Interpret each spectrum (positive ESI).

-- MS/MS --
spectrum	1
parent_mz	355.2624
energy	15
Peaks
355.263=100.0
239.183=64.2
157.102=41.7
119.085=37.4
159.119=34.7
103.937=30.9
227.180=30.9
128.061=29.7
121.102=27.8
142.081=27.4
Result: The ion is C24H35O2+. Some main peaks are unassigned, so the spectrum may be mixed. Observed at 7.6 min.

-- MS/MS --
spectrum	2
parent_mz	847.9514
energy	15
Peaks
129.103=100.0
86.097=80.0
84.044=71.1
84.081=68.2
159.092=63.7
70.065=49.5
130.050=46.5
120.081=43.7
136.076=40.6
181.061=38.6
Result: No confident formula. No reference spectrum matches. The spectrum may be mixed. Observed at 6.7 min.

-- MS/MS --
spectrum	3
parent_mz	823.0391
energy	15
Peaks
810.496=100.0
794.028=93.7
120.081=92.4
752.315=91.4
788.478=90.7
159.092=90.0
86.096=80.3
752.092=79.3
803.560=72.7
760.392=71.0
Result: Likely multiply charged ion. Another ion of the same compound would help confirm this. Estimated probability 0.90. The spectrum may be mixed. Observed at 6.9 min.

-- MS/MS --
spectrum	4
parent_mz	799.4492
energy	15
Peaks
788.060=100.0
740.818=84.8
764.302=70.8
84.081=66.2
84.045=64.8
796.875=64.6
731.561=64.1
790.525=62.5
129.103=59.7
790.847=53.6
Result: No confident formula. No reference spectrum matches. The spectrum may be mixed. Observed at 6.8 min.

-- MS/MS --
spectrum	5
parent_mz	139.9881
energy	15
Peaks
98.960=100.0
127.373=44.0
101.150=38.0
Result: Likely inorganic or metal-containing ion. A better scan would help confirm this. Estimated probability 0.78. The spectrum may be mixed. Observed at 7.4 min.

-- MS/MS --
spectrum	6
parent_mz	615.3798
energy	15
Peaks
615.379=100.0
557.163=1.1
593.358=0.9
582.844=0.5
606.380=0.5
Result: Likely multiply charged ion. Another ion of the same compound would help confirm this. Estimated probability 0.90. The spectrum may be mixed. Observed at 8.1 min.

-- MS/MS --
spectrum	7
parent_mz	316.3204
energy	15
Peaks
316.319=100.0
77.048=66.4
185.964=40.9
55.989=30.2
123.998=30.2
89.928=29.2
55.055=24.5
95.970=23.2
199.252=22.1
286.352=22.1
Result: The ion is C19H42NO2+. A better scan would help confirm this. Some main peaks are unassigned, so the spectrum may be mixed. Observed at 7.9 min.

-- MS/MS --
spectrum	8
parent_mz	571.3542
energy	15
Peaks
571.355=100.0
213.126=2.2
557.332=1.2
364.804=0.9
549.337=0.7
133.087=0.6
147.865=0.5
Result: Likely multiply charged ion. Another ion of the same compound would help confirm this. Estimated probability 0.90. Observed at 8.1 min.

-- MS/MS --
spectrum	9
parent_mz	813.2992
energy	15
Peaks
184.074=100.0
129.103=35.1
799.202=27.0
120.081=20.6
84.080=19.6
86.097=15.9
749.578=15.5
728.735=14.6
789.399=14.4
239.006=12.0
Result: No confident formula. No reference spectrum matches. The spectrum may be mixed. Observed at 7.1 min.

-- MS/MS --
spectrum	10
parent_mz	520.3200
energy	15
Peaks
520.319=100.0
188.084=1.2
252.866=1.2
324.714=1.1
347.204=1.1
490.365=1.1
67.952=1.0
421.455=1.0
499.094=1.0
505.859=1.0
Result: Likely multiply charged ion. Another ion of the same compound would help confirm this. Estimated probability 0.90. The spectrum may be mixed. Observed at 8.0 min.

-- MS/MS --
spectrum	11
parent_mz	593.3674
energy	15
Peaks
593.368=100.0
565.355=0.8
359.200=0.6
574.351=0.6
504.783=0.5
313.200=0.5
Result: Likely multiply charged ion. Another ion of the same compound would help confirm this. Estimated probability 0.90. Observed at 8.2 min.

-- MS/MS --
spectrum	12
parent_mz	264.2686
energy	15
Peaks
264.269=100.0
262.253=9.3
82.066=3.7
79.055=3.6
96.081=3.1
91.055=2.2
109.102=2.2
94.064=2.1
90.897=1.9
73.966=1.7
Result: Best ion formula, uncertain: C18H34N+. Observed at 8.2 min.

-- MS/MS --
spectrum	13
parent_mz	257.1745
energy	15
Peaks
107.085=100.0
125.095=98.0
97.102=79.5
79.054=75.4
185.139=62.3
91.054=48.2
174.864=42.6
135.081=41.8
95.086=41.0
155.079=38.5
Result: Best ion formula, uncertain: C14H25O4+. Some main peaks are unassigned, so the spectrum may be mixed. Observed at 7.1 min.

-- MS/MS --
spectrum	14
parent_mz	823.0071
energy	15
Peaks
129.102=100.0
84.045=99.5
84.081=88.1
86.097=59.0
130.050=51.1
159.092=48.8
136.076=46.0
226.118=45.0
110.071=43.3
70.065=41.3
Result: No confident formula. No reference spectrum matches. The spectrum may be mixed. Observed at 6.7 min.

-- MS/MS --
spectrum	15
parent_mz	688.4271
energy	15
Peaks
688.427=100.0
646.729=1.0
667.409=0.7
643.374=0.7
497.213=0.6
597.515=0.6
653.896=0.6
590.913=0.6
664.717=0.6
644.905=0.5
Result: Likely multiply charged ion. Another ion of the same compound would help confirm this. Estimated probability 0.90. The spectrum may be mixed. Observed at 8.2 min.

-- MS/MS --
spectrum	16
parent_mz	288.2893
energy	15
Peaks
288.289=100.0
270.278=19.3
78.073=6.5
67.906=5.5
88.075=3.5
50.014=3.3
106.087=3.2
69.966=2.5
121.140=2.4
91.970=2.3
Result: Best ion formula, uncertain: C17H38NO2+. Estimated probability 0.84. Observed at 7.5 min.
Peaks: 288.289 C17H38NO2+ (precursor) | 270.278 C17H36NO+ | 106.087 C4H12NO2+ | 88.075 C4H10NO+
Structure candidates for C17H34O2 [M+NH4]+, most likely first: FA 17:0, CCCCCCCCCCCCCCCCC(=O)O (11%) | Methyl hexadecanoate, CCCCCCCCCCCCCCCC(=O)OC (8%) | other (81%)

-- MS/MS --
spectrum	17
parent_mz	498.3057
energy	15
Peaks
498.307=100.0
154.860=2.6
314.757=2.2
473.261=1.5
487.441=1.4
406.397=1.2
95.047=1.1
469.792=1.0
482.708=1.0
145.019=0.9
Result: Likely multiply charged ion. Another ion of the same compound would help confirm this. Estimated probability 0.90. Observed at 8.0 min.

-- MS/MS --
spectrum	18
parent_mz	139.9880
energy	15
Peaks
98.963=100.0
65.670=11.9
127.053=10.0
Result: Likely inorganic or metal-containing ion. A better scan would help confirm this. Estimated probability 0.78. The spectrum may be mixed. Observed at 7.2 min.

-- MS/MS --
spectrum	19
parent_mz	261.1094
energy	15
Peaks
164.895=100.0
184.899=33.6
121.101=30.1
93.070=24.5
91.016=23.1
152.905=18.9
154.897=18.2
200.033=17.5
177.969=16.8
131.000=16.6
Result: No confident formula. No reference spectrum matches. Observed at 7.1 min.

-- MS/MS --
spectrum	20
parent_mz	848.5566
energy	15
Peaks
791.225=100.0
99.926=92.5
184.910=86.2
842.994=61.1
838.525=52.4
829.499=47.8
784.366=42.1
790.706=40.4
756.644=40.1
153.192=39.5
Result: No confident formula. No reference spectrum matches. The spectrum may be mixed. Observed at 7.4 min.

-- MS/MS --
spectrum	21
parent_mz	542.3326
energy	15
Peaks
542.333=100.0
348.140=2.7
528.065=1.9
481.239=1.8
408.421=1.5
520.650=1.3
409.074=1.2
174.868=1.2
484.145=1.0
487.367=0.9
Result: No confident formula. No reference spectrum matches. Observed at 8.0 min.

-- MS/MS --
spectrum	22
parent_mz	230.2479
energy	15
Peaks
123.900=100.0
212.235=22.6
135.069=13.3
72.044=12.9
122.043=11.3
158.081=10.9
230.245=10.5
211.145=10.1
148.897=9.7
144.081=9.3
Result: Best ion formula, uncertain: C14H32NO+. A better scan would help confirm this. Some main peaks are unassigned, so the spectrum may be mixed. Observed at 7.5 min.

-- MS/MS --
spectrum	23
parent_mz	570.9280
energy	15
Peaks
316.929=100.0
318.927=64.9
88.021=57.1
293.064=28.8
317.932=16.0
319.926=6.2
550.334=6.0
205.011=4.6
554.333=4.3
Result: Likely inorganic or metal-containing ion. Estimated probability 0.80. Observed at 7.7 min.

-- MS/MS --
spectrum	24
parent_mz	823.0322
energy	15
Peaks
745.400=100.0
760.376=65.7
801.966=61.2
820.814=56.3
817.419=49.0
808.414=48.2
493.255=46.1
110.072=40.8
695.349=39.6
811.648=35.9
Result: No confident formula. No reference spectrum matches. The spectrum may be mixed. Observed at 7.4 min.

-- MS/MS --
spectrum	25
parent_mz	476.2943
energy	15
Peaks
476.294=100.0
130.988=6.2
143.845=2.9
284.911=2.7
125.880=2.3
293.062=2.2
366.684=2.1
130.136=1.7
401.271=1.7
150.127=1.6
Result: Likely multiply charged ion. Another ion of the same compound would help confirm this. Estimated probability 0.90. The spectrum may be mixed. Observed at 8.1 min.

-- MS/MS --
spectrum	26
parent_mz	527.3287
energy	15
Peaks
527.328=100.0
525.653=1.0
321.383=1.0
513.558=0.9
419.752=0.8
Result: Likely multiply charged ion. Another ion of the same compound would help confirm this. Estimated probability 0.90. Observed at 8.2 min.

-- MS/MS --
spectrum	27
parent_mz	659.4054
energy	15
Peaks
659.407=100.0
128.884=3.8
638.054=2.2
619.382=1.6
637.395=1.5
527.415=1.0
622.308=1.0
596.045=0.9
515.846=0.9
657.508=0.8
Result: Likely multiply charged ion. Another ion of the same compound would help confirm this. Estimated probability 0.90. Observed at 8.1 min.

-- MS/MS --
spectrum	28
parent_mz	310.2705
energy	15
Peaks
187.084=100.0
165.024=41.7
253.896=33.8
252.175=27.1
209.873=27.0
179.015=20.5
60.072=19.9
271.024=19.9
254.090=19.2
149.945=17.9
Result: Best ion formula, uncertain: C17H37NNaO2+. Another ion of the same compound would help confirm this. Some main peaks are unassigned, so the spectrum may be mixed. The spectrum may be mixed. Observed at 7.4 min.

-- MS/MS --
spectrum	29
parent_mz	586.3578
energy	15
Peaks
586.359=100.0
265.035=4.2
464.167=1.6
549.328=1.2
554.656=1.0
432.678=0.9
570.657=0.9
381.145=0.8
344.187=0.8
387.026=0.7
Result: Likely multiply charged ion. Another ion of the same compound would help confirm this. Estimated probability 0.90. The spectrum may be mixed. Observed at 7.9 min.

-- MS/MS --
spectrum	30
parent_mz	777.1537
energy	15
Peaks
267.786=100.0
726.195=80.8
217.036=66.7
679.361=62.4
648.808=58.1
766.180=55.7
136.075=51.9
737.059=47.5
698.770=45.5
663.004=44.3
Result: No confident formula. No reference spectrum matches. The spectrum may be mixed. Observed at 6.9 min.

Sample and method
Acquired on: Waters SYNAPT G2-S
